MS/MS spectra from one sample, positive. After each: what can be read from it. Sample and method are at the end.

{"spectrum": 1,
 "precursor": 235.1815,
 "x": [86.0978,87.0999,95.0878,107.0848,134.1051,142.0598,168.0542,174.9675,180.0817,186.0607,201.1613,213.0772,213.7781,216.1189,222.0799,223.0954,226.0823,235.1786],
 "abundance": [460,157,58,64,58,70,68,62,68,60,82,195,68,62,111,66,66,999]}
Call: Best ion formula, uncertain: C14H23N2O+. This scan alone may not settle the call. Retention 123 s.

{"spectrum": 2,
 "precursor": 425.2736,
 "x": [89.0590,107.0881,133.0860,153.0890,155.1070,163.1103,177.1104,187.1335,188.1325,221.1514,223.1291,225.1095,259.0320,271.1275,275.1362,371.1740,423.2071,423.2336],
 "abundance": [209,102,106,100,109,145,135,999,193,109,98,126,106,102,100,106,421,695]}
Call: Small ions: 155.1070 C9H15O2+, 133.0860 C6H13O3+, 89.0590 C4H9O2+. Commonly read as 89.0590 (polyethylene glycol unit), though other structures fit. Retention 202 s.

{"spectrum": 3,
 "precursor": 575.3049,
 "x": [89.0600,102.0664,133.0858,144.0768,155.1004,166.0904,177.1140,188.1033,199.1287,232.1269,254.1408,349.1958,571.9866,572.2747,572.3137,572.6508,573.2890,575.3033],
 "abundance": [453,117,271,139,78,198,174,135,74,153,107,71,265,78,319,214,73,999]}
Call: Small ions: 133.0858 C6H13O3+, 89.0600 C4H9O2+. Commonly read as 133.0858 (polyethylene glycol unit), 89.0600 (polyethylene glycol unit), though other structures fit. Retention 226 s.

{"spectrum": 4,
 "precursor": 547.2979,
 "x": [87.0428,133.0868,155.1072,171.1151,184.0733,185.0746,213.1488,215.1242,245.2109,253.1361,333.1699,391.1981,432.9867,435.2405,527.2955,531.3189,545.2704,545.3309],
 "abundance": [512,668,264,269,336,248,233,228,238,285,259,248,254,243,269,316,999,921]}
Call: Small ions: 155.1072 C9H15O2+. Retention 251 s.

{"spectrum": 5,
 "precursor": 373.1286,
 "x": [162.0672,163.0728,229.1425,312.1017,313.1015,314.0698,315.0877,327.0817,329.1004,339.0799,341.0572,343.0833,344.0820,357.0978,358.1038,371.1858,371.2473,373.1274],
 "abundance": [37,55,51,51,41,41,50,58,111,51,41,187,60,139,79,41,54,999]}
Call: Ion C20H21O7+, likely [M+H]+ of C20H20O7; structure open. Retention 258 s.

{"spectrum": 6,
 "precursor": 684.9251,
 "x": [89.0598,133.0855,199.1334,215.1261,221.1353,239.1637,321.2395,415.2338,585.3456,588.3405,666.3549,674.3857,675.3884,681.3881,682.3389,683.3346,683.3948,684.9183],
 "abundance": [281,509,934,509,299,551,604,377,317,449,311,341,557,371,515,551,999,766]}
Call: Small ions: 89.0598 C4H9O2+. Commonly read as 89.0598 (polyethylene glycol unit), though other structures fit. Retention 266 s.

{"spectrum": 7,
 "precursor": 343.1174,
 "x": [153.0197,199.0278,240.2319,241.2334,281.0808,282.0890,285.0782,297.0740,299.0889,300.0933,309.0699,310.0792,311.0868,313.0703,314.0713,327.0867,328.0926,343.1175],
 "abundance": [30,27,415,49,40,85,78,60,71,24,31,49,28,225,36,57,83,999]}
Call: Ion formula C19H19O6+; adduct and structure open. This scan alone may not settle the call. Retention 275 s.

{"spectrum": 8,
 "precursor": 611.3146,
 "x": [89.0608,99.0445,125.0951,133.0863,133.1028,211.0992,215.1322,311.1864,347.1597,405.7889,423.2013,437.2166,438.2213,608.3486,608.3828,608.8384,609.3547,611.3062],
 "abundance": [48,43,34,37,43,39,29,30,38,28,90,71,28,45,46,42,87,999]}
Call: Small ions: 133.0863 C6H13O3+, 99.0445 C5H7O2+. Commonly read as 133.0863 (polyethylene glycol unit), though other structures fit. Retention 296 s.
